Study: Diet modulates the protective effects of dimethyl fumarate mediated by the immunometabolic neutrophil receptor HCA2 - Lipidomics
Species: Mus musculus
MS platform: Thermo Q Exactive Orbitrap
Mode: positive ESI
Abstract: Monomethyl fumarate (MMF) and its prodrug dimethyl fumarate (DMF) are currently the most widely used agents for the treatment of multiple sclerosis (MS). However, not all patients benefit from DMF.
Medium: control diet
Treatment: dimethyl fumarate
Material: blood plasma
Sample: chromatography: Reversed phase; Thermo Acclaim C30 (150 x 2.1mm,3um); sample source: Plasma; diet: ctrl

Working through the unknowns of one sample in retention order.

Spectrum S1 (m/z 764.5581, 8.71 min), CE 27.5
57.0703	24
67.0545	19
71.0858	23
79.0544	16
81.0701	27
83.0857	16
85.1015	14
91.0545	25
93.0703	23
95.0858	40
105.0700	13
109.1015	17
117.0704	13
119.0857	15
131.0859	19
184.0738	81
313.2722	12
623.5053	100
Tentative composition C44H79NO7P+. (p = 0.68) The spectrum may be mixed.
Peak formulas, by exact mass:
184.0738 C5H15NO4P+
131.0859 C10H11+
119.0857 C9H11+
117.0704 C9H9+
109.1015 C8H13+
105.0700 C8H9+
95.0858 C7H11+
93.0703 C7H9+
91.0545 C7H7+
85.1015 C6H13+
83.0857 C6H11+
81.0701 C6H9+
79.0544 C6H7+
71.0858 C5H11+
67.0545 C5H7+
57.0703 C4H9+

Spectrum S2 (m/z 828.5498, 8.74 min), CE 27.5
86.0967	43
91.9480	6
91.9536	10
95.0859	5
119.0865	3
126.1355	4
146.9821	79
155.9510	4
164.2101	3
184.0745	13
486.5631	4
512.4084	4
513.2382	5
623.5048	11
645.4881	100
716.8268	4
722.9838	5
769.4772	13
Ion C46H80NNaO8P+, likely [M+Na]+ of C46H80NO8P; structure open. Likely class: Glycerophospholipids. (p = 0.84).
Peak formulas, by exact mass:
769.4772 C43H71NaO8P+ loss of C3H9N
513.2382 C27H39NaO6P+
146.9821 C2H5NaO4P+
95.0859 C7H11+
86.0967 C5H12N+

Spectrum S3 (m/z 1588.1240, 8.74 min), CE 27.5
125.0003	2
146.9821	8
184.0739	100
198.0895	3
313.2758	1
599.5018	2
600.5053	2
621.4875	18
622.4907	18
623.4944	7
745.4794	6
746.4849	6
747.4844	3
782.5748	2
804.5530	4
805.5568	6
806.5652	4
Tentative composition C90H161N2O16P2+.
Peak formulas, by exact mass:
184.0739 C5H15NO4P+

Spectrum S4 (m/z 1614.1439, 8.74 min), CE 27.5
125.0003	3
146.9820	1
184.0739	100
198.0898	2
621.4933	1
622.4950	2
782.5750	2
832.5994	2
Tentative composition C90H164N2NaO16P2+.

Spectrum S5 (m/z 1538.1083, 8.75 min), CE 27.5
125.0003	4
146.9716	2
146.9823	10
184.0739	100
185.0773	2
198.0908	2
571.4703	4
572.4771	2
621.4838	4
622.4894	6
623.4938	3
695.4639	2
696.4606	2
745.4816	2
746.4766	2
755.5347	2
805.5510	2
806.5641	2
Lipid PC 34:2 (C42H80NO8P, [2M+Na]+); chains and positions are not fixed. Another ion of the same compound would help confirm this. (p = 0.91).
Peak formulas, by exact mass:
146.9823 C2H5NaO4P+

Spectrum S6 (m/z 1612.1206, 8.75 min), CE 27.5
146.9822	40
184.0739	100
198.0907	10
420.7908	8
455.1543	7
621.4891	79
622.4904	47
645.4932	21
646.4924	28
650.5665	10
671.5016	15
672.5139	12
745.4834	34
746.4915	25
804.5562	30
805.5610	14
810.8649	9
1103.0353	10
Tentative composition C92H161N2O16P2+. Another ion of the same compound would help confirm this. Much of the strong signal is not assigned to this ion.

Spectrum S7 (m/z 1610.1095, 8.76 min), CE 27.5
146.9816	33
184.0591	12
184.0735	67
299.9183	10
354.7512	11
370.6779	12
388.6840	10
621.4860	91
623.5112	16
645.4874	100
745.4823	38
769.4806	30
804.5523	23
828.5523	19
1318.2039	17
Tentative composition C90H160N2NaO16P2+. Another ion of the same compound would help confirm this. Much of the strong signal is not assigned to this ion.

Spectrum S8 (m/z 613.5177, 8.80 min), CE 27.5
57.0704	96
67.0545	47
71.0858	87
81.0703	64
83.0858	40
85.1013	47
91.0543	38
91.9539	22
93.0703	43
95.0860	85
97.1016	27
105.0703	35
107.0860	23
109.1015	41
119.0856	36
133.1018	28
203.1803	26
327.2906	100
Tentative composition C40H69O4+.
Peak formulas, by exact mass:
327.2906 C20H39O3+
203.1803 C15H23+
133.1018 C10H13+
119.0856 C9H11+
109.1015 C8H13+
107.0860 C8H11+
105.0703 C8H9+
97.1016 C7H13+
95.0860 C7H11+
93.0703 C7H9+
91.0543 C7H7+
85.1013 C6H13+
83.0858 C6H11+
81.0703 C6H9+
71.0858 C5H11+
67.0545 C5H7+
57.0704 C4H9+
